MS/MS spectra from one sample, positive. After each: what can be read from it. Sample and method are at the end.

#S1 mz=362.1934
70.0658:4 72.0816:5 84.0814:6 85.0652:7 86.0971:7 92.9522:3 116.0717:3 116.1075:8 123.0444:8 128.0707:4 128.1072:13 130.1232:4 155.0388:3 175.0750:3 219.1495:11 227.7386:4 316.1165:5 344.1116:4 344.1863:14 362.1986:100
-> Small ions: 130.1232 C7H16NO+, 128.1072 C7H14NO+, 128.0707 C6H10NO2+, 123.0444 C7H7O2+, 116.1075 C6H14NO+, 86.0971 C5H12N+, 85.0652 C5H9O+, 84.0814 C5H10N+, 70.0658 C4H8N+. RT = 119 s

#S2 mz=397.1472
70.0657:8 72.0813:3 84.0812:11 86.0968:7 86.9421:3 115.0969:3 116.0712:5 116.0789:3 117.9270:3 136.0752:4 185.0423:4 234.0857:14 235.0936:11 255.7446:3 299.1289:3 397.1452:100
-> Small ions: 116.0712 C5H10NO2+, 86.0968 C5H12N+, 84.0812 C5H10N+, 72.0813 C4H10N+, 70.0657 C4H8N+. RT = 124 s

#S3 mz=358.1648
53.0393:4[C4H5+] 70.0659:10[C4H8N+] 72.0816:3 81.0341:100[C5H5O+] 83.0612:2 84.0449:2 84.0812:6[C5H10N+] 86.0970:9[C5H12N+] 86.9262:2 92.0218:2 116.0712:4 129.1022:3 136.0760:2 197.1295:3 214.1086:2 340.1558:3 358.1651:57[C18H26ClN3NaO+ precursor]
-> [M+Na]+ of C18H26ClN3O, probably Hydroxychloroquine, CCN(CCO)CCCC(C)Nc1ccnc2cc(Cl)ccc12. Likely class: Quinolines and derivatives. This ion alone may not settle the call. Confidence 0.87. RT = 128 s

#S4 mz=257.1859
77.0241:1 84.0813:4 98.0969:100[C6H12N+ (loss of C7H13NO3)] 140.0686:5 239.0889:2 257.1864:35[C13H25N2O3+ precursor]
-> Best ion formula, uncertain: C13H25N2O3+. Confidence 0.81. RT = 117 s.
Structure candidates for C13H24N2O3 [M+H]+, most likely first: 3-methyl-2-(3-piperidin-1-ylpropanoylamino)butanoic acid, CC(C)C(NC(=O)CCN1CCCCC1)C(=O)O, p=0.27 | not listed, p=0.73

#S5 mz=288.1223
70.0658:6[C4H8N+] 72.0817:4[C4H10N+] 81.0341:3[C5H5O+] 83.9472:3 84.0813:16[C5H10N+] 86.0969:8[C5H12N+] 128.1069:5 130.0864:3[C6H12NO2+ (loss of C10H6O2)] 161.0715:4 176.0710:3[C10H10NO2+ (loss of C6H8O2)] 181.0826:3 214.0879:4 228.1020:4[C14H14NO2+ (loss of C2H4O2)] 242.0824:4[C14H12NO3+ (loss of C2H6O)] 270.0771:6 270.1130:15[C16H16NO3+ (loss of H2O)] 288.1230:100[C16H18NO4+ precursor]
-> Best ion formula, uncertain: C16H18NO4+. A better scan would help confirm this. Confidence 0.77. RT = 143 s

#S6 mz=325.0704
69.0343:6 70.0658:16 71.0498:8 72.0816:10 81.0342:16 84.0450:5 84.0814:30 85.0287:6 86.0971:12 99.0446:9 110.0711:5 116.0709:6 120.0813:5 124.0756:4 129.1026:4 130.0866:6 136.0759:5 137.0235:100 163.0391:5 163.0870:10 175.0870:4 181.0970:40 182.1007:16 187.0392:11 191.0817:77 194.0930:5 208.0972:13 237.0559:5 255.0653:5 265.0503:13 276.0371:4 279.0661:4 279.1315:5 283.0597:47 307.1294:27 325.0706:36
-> Mass differences fit C2H2O to 283.0597, C2H4O2 to 265.0503. Small ions: 130.0866 C6H12NO2+, 116.0709 C5H10NO2+, 99.0446 C5H7O2+, 86.0971 C5H12N+, 85.0287 C4H5O2+, 84.0814 C5H10N+, 81.0342 C5H5O+, 71.0498 C4H7O+, 70.0658 C4H8N+. RT = 137 s

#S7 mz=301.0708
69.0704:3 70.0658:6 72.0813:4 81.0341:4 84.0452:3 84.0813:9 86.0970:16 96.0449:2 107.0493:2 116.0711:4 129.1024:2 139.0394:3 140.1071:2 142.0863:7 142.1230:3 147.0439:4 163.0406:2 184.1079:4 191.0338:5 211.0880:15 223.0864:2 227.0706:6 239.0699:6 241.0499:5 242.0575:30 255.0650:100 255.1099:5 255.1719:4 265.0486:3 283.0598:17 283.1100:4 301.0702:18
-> Mass differences fit H2O to 283.0598, CH2O2 to 255.0650. Small ions: 142.0863 C7H12NO2+, 86.0970 C5H12N+, 84.0813 C5H10N+, 70.0658 C4H8N+. RT = 129 s

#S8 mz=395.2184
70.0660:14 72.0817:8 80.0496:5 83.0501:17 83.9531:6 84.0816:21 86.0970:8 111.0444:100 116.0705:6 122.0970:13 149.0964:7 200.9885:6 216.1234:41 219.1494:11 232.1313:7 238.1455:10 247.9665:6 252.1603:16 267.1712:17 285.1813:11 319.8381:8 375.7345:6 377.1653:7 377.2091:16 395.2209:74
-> Mass differences fit H2O to 377.2091. Formula candidates: C20H31N2O6+ (65% of fragment height). If right, neutral C20H30N2O6, [M+H]+. Assuming C20H31N2O6+: peaks explained: 377.2091 C20H29N2O5+, 285.1813 C14H25N2O4+, 267.1712 C14H23N2O3+, 252.1603 C14H22NO3+, 219.1494 C13H19N2O+, 216.1234 C10H18NO4+, 149.0964 C10H13O+, 122.0970 C8H12N+, 116.0705 C5H10NO2+, 111.0444 C6H7O2+, 86.0970 C5H12N+, 84.0816 C5H10N+, 83.0501 C5H7O+, 80.0496 C5H6N+, 72.0817 C4H10N+, 70.0660 C4H8N+. RT = 123 s

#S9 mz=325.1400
55.0187:1 57.0343:3 69.0342:9[C4H5O+] 70.0658:4[C4H8N+] 71.0498:5[C4H7O+] 72.0815:3 81.0341:15[C5H5O+] 84.0814:4[C5H10N+] 86.0969:4[C5H12N+] 99.0443:7[C5H7O2+] 110.0719:2 116.0707:2 117.0549:2 126.0548:2 130.0866:1 137.0234:20[C7H5O3+ (loss of C8H16N2O3)] 163.0869:2 166.0974:1 173.0707:3 175.0870:7[C10H11N2O+ (loss of C5H10O5)] 180.1018:2 181.0971:7[C9H13N2O2+ (loss of C6H8O4)] 182.1005:5 187.0388:2 191.0815:100[C10H11N2O2+ from *n1c(=O)c(=O)[nH]c2cc(C)c(C)cc21] 206.1291:1 208.0968:3 233.0926:1 265.0491:3 279.1342:2 283.0600:11 289.1176:3 297.1462:1 307.1291:33[C15H19N2O5+ (loss of H2O)] 307.1653:2 325.1416:11[C15H21N2O6+ precursor]
-> [M+H]+ of C15H20N2O6, probably Quinoxalinedione + 2Methyl +, Cc1cc2[nH]c(=O)c(=O)n(CC(O)C(O)C(O)CO)c2cc1C. Likely class: Diazanaphthalenes. Confidence 0.81. RT = 138 s.
Structure candidates for C15H20N2O6 [M+H]+, most likely first: Quinoxalinedione + 2Methyl +, Cc1cc2[nH]c(=O)c(=O)n(CC(O)C(O)C(O)CO)c2cc1C, p=0.81 | not listed, p=0.19

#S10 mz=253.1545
56.9669:3 59.9864:3 70.0660:6[C4H8N+ (loss of C9H13NO3)] 84.0817:10[C5H10N+ (loss of C8H11NO3)] 84.9912:4[C3HO3+ (loss of C10H20N2)] 85.0850:4 91.0499:4[C2H7N2O2+ (loss of C11H14O)] 91.0551:18[C7H7+ (loss of C6H14N2O3)] 110.0968:100[C7H12N+ (loss of C6H9NO3)] 148.1124:6[C10H14N+ (loss of C3H7NO3)] 156.0758:6 163.0763:5[C10H11O2+ (loss of C3H10N2O)] 174.2194:4 190.8919:5 217.0987:8 235.1080:6 253.1543:92[C13H21N2O3+ precursor]
-> Best ion formula, uncertain: C13H21N2O3+. Confidence 0.73. RT = 118 s

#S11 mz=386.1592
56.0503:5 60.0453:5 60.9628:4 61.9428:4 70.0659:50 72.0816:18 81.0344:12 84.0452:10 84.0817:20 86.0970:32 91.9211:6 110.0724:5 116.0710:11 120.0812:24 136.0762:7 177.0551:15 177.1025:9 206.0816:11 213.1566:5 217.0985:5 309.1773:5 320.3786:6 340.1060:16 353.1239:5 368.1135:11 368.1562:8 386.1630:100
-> Small ions: 136.0762 C8H10NO+, 120.0812 C8H10N+, 116.0710 C5H10NO2+, 86.0970 C5H12N+, 70.0659 C4H8N+. RT = 143 s

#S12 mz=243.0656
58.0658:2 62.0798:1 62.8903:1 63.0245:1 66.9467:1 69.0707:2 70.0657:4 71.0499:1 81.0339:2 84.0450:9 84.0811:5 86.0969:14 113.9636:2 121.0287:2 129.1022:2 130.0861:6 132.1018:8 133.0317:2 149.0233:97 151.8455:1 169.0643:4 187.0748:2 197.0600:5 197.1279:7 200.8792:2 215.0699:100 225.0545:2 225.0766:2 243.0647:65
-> Small ions: 86.0969 C5H12N+, 84.0450 C4H6NO+. RT = 138 s

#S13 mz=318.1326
61.9663:2 70.0660:11[C4H8N+] 72.0817:8[C4H10N+] 78.0661:2 81.0345:3[C5H5O+] 84.0816:10[C5H10N+] 85.1220:2 86.0973:10[C5H12N+] 110.0717:3 116.0711:4[C5H10NO2+] 135.9746:3 136.0765:8[C8H10NO+ (loss of C9H10O4)] 137.0842:6[C8H11NO+•] 158.1185:8 165.0545:4[C9H9O3+ (loss of C8H11NO2)] 173.1284:4 187.1002:9[C12H13NO+•] 225.9955:3 231.0760:4 258.1132:4[C15H16NO3+ (loss of C2H4O2)] 272.0977:3 272.1285:6[C16H18NO3+ (loss of CH2O2)] 300.0916:3 300.1254:13 318.1351:100[C17H20NO5+ precursor]
-> Best ion formula, uncertain: C17H20NO5+. This spectrum alone may not be enough to confirm it. Confidence 0.78. RT = 136 s.
Structure candidates for C17H19NO5 [M+H]+, most likely first: CC(C)C(NC(=O)C=CC=Cc1ccc2c(c1)OCO2)C(=O)O, p=0.17 | CC(CCNC(=O)C=CC=Cc1ccc2c(c1)OCO2)C(=O)O (in silico), p=0.04 | not listed, p=0.79

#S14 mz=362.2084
70.0660:7[C4H8N+] 72.0813:13[C4H10N+] 81.0341:2 84.0452:3 84.0816:7[C5H10N+] 86.0970:12[C5H12N+] 91.9225:2 116.0712:6[C5H10NO2+] 120.0808:4[C8H10N+] 121.0889:3 129.1031:4 136.0761:4 148.0755:9[C9H10NO+] 165.1026:3 182.1183:2 185.1655:4 205.0969:3 219.1492:100[C13H19N2O+ (loss of C6H9NO3)] 235.0765:4 246.1143:2 247.1432:10 253.0868:4 260.1244:2 265.1551:11[C14H21N2O3+ (loss of C5H7NO)] 281.0807:2 316.1188:3 327.1430:2 344.1534:3 362.2069:91[C19H28N3O4+ precursor]
-> Best ion formula, uncertain: C19H28N3O4+. Confidence 0.66. RT = 135 s.
Structure candidates for C19H27N3O4 [M+H]+, most likely first: Phe-Val-Pro, CC(C)C(NC(=O)C(N)Cc1ccccc1)C(=O)N1CCCC1C(=O)O, p=0.06 | Val-Phe-Pro, CC(C)C(N)C(=O)NC(Cc1ccccc1)C(=O)N1CCCC1C(=O)O, p=0.05 | not listed, p=0.89

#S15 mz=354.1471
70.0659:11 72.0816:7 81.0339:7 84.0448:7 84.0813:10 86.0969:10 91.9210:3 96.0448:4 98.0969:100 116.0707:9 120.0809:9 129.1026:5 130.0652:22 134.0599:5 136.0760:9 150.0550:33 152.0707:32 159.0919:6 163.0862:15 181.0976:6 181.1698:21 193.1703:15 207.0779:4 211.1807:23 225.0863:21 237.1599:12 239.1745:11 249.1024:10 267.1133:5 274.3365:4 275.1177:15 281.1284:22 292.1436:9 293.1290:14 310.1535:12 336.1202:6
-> Small ions: 159.0919 C10H11N2+, 152.0707 C8H10NO2+, 136.0760 C8H10NO+, 130.0652 C9H8N+, 120.0809 C8H10N+, 116.0707 C5H10NO2+, 98.0969 C6H12N+, 86.0969 C5H12N+, 84.0813 C5H10N+, 84.0448 C4H6NO+, 81.0339 C5H5O+. RT = 144 s

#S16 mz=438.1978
70.0657:21[C4H8N+] 72.0815:17[C4H10N+] 81.0340:14[C5H5O+] 84.0448:9[C4H6NO+] 84.0814:23[C5H10N+] 86.0969:41[C5H12N+] 91.9236:17 110.0715:53[C5H8N3+] 113.0024:5 116.0707:15[C5H10NO2+] 129.1017:7[C6H13N2O+] 138.0658:10[C6H8N3O+] 166.0612:100[C7H8N3O2+] 195.0761:8[C9H11N2O3+] 210.0514:11[C8H8N3O4+] 251.1501:16 261.1347:17[C13H17N4O2+ (loss of C6H11NO5)] 279.1445:25 323.1341:9 376.1982:8[C18H26N5O4+ (loss of CH2O3)] 438.2024:10[C19H28N5O7+ precursor]
-> C19H28N5O7+; most likely C19H27N5O7 as [M+H]+. No structure assigned. Likely class: Carboxylic acids and derivatives. Confidence 0.84. RT = 132 s

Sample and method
Sample origin: Homo sapiens
Mass spectrometer: Q Exactive
Study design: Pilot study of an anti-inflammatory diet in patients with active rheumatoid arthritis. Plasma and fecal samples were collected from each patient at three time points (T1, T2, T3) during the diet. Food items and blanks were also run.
Clinical group: rheumatoid arthritis
Extract: methanol-water (1:1)
Treatment: anti-inflammatory diet
Material: feces
Method: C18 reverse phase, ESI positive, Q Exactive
Time: visit T1
Project: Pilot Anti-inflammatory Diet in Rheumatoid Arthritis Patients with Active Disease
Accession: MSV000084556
